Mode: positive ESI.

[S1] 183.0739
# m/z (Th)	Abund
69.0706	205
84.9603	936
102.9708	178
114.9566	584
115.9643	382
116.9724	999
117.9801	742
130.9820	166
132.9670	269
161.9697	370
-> Reads as inorganic or metal-containing ion. This scan alone may not settle the call. Estimated probability 0.78. Retention 0.4 min.

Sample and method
Species: Mus musculus
Instrument: Q Exactive Plus
Preparation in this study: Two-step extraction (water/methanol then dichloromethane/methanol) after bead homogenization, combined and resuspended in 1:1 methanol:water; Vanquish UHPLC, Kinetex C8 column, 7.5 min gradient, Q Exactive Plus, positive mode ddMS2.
Material: plasma
Health: influenza
Treatment: influenza A virus infection
Latitude and longitude as deposited: 35.19 N, 97.44 W
Extract: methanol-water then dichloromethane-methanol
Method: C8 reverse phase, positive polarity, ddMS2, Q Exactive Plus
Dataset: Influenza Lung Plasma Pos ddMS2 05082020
